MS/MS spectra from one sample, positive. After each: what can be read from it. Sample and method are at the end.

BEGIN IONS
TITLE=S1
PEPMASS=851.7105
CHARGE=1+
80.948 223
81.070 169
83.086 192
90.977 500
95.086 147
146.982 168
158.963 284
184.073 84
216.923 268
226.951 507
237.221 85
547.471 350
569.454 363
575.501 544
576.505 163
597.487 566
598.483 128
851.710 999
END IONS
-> By mass alone: 95.086 C7H11+, 83.086 C6H11+, 81.070 C6H9+. RT = 74.0 min

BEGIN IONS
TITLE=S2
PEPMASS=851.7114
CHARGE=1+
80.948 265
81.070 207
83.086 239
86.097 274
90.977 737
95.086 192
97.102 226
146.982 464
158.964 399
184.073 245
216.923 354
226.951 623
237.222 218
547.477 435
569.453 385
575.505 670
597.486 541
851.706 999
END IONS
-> By mass alone: 97.102 C7H13+, 95.086 C7H11+, 86.097 C5H12N+, 83.086 C6H11+, 81.070 C6H9+. RT = 73.3 min

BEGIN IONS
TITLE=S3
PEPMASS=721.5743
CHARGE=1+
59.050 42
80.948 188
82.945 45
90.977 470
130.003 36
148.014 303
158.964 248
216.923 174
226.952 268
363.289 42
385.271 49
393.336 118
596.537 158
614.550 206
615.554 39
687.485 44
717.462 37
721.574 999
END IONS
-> By mass alone: 59.050 C3H7O+. RT = 73.5 min

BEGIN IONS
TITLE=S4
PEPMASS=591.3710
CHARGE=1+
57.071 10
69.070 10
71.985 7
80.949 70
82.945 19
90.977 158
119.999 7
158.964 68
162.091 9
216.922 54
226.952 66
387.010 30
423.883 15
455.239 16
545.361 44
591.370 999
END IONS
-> By mass alone: 69.070 C5H9+, 57.071 C4H9+. RT = 74.0 min

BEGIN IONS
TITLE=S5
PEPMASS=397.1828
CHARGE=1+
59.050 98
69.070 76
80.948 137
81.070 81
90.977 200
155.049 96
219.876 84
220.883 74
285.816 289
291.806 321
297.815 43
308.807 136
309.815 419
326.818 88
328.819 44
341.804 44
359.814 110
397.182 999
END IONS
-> By mass alone: 81.070 C6H9+, 69.070 C5H9+, 59.050 C3H7O+. RT = 73.9 min

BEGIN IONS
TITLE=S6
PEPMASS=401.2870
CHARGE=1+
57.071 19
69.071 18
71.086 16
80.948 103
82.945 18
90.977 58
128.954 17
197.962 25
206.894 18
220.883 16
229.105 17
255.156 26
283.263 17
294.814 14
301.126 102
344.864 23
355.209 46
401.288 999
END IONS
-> By mass alone: 71.086 C5H11+, 69.071 C5H9+, 57.071 C4H9+. RT = 73.7 min

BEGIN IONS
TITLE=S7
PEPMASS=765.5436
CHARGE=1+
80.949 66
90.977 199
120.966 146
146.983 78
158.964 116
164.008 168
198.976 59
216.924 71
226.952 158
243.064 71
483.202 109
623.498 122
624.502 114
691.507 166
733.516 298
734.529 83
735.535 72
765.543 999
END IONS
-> Losses from the precursor: CH2O to 735.535. RT = 73.5 min

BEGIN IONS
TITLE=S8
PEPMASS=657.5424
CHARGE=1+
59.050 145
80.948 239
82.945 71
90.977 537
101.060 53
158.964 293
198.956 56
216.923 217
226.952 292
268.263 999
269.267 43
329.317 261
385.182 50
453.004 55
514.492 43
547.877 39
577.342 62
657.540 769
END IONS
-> By mass alone: 101.060 C5H9O2+, 59.050 C3H7O+. RT = 73.2 min

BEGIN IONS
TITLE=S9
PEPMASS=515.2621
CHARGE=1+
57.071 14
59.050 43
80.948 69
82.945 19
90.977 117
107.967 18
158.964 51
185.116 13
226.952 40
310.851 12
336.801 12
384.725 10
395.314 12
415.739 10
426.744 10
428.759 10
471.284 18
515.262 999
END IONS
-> By mass alone: 59.050 C3H7O+, 57.071 C4H9+. RT = 73.1 min

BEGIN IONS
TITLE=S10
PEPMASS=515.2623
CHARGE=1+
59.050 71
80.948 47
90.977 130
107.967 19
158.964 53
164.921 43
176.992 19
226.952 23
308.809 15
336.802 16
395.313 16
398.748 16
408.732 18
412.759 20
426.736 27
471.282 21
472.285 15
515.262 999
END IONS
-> By mass alone: 59.050 C3H7O+. RT = 73.8 min

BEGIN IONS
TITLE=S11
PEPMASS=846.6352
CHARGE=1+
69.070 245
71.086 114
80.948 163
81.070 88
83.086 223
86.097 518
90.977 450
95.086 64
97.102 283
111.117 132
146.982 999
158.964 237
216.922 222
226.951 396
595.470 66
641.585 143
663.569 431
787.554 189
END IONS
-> By mass alone: 111.117 C8H15+, 97.102 C7H13+, 95.086 C7H11+, 86.097 C5H12N+, 83.086 C6H11+, 81.070 C6H9+, 71.086 C5H11+, 69.070 C5H9+. RT = 73.1 min

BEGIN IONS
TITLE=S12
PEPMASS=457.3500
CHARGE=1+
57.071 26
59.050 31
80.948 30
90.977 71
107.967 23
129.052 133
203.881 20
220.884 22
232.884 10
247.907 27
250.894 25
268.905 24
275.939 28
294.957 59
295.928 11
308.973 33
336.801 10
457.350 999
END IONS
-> By mass alone: 59.050 C3H7O+, 57.071 C4H9+. RT = 74.0 min

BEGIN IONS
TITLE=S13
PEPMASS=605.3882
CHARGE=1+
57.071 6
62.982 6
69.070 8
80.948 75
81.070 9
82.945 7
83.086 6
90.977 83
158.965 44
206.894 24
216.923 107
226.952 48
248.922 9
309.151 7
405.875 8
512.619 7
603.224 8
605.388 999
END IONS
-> By mass alone: 83.086 C6H11+, 81.070 C6H9+, 69.070 C5H9+, 57.071 C4H9+. RT = 73.8 min

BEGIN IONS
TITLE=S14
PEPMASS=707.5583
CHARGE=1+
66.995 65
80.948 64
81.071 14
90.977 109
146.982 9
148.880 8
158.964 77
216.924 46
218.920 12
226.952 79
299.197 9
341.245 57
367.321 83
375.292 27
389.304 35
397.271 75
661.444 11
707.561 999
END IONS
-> By mass alone: 81.071 C6H9+. RT = 73.1 min

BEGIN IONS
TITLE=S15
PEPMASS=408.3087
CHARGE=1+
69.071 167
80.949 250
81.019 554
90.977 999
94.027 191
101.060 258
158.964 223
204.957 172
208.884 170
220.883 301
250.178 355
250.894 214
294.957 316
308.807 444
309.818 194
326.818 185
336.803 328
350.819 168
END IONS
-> By mass alone: 101.060 C5H9O2+, 69.071 C5H9+. RT = 73.1 min

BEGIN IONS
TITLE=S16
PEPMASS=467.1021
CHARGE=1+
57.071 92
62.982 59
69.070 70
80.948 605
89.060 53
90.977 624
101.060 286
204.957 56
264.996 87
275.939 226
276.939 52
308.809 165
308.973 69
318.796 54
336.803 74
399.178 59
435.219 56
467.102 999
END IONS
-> Likely inorganic or metal-containing ion. Estimated probability 0.80. RT = 73.1 min

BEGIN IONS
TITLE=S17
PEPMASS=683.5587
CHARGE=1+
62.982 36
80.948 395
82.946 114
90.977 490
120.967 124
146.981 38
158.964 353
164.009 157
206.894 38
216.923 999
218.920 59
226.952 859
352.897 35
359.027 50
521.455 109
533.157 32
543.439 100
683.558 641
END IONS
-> Likely inorganic or metal-containing ion. Estimated probability 0.80. RT = 73.5 min

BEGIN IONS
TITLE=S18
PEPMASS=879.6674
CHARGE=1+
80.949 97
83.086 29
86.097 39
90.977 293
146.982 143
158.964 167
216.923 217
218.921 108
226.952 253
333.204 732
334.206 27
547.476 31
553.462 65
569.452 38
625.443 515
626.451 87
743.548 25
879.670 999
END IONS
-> Tentative composition C53H92NaO8+. RT = 73.4 min

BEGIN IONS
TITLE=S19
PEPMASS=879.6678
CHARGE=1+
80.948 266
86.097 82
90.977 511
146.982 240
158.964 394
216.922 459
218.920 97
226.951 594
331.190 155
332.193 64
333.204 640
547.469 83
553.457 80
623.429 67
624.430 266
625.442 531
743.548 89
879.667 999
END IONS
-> By mass alone: 86.097 C5H12N+. RT = 73.9 min

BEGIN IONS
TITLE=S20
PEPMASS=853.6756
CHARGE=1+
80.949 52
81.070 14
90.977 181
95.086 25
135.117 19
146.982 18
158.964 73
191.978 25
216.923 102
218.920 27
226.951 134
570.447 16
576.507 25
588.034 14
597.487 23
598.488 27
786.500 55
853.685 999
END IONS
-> By mass alone: 135.117 C10H15+, 95.086 C7H11+, 81.070 C6H9+. RT = 74.1 min

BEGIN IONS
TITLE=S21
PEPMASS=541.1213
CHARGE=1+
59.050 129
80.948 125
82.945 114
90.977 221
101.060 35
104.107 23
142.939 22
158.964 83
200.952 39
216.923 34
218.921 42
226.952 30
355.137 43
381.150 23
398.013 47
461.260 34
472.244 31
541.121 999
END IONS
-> By mass alone: 104.107 C5H14NO+, 101.060 C5H9O2+, 59.050 C3H7O+. RT = 73.4 min

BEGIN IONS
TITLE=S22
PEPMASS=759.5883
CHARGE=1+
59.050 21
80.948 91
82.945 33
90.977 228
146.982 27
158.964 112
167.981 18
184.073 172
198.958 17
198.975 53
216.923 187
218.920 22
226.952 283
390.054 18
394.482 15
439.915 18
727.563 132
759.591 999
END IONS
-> Losses from the precursor: CH4O to 727.563. By mass alone: 59.050 C3H7O+. RT = 73.9 min

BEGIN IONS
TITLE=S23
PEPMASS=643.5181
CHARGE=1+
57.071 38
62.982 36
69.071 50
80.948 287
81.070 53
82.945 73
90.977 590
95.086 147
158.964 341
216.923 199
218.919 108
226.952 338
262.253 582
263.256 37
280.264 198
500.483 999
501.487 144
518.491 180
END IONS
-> Tentatively CCCCCCCCCC=CCCC=CC(O)C(COP(=O)(O)CCN)NC(=O)CCCCCCCCCCCCCCC or a related isomer (C36H71N2O5P, [M+H]+). RT = 74.0 min

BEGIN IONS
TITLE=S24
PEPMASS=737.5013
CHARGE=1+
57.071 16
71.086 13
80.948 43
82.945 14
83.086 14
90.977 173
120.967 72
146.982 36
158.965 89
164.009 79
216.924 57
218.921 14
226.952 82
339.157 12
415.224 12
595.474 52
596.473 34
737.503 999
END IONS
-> By mass alone: 83.086 C6H11+, 71.086 C5H11+. RT = 73.2 min

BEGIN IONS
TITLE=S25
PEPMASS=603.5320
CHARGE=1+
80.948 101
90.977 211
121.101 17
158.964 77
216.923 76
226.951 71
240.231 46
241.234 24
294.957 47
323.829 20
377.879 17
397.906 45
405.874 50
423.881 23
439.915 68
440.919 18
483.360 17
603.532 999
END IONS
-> Likely inorganic or metal-containing ion. Estimated probability 0.80. RT = 73.7 min

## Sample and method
Species: Bathymodiolus azoricus
Acquired on: Q Exactive
Preparation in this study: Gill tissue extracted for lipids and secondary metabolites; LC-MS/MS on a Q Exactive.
Run details: material: gill tissue
Dataset: Bathymodiolus comp
MassIVE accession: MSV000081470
